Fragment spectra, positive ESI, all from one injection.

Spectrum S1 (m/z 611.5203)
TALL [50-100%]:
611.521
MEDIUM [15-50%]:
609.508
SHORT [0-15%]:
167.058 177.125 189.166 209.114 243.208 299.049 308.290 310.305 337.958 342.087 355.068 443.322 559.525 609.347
Likely siloxane background ion. A better scan would help confirm this. (p = 0.87). Elutes at 578 s.

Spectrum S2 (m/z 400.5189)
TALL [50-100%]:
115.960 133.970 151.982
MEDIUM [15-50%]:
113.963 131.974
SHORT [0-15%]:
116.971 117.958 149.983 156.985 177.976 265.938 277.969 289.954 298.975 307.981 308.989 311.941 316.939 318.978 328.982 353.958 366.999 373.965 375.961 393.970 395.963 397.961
Likely inorganic or metal-containing ion. (p = 0.80). Elutes at 780 s.

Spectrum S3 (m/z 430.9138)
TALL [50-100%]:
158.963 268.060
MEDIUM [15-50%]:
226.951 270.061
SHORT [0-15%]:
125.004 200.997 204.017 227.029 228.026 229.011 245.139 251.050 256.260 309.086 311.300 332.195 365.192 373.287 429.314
Reads as salt cluster ion (C6O6F9Na4+). (p = 0.91). Elutes at 734 s.

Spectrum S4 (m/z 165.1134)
TALL [50-100%]:
107.060 [C6H7N2+ (C2H6N2 lost)] 124.088 [C6H10N3+ (C2H3N lost)]
MEDIUM [15-50%]:
108.063 123.080 [C6H9N3+•] 148.087 [C8H10N3+ (NH3 lost)] 163.096
SHORT [0-15%]:
96.065 105.046 [C6H5N2+ (C2H8N2 lost)] 120.078 124.057 125.085 135.095 147.094 149.078
Ion formula C8H13N4+; adduct and structure open. A better scan would help confirm this. (p = 0.98). Elutes at 735 s.

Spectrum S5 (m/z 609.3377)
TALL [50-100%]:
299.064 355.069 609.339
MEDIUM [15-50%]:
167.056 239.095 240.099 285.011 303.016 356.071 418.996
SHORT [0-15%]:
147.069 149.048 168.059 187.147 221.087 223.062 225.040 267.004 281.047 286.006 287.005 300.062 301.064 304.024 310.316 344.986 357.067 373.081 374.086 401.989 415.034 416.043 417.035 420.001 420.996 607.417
Likely siloxane background ion. (p = 0.95). Elutes at 580 s.

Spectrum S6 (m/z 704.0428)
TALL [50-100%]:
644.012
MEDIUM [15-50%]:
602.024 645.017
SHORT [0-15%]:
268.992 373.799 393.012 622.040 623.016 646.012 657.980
Formula: undetermined. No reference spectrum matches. Elutes at 797 s.

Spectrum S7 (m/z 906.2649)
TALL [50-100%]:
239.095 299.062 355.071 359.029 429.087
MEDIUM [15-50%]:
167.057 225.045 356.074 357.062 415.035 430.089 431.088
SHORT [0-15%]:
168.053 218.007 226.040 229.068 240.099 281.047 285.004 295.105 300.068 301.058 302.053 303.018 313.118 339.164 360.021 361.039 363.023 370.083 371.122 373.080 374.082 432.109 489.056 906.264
Likely siloxane background ion. (p = 0.95). Elutes at 649 s.

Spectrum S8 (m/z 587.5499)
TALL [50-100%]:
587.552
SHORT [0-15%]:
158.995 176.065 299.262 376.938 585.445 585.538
Ion formula probably C36H72N2NaO2+. This ion alone may not settle the call. Elutes at 629 s.

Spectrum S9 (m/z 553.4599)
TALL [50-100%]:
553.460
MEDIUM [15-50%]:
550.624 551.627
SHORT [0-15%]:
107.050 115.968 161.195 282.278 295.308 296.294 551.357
Ion formula C35H62NaO3+; adduct and structure open. This ion alone may not settle the call. Elutes at 603 s.

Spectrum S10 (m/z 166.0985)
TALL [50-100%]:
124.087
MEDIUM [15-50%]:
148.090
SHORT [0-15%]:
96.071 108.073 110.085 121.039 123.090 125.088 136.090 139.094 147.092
Neutral losses: C2H2O to 124.087. Low-mass fragments fit 124.087 C6H10N3+. Formula: undetermined. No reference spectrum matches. Elutes at 730 s.

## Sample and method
Organism listed for the study: Chordata
Acquired on: maXis
Method: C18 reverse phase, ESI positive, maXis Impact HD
Health: no disease reported
Material: feces (bile acid extract)
Extract: methanol (100%)
Animal group: fish
Study: TEST Bile Acids
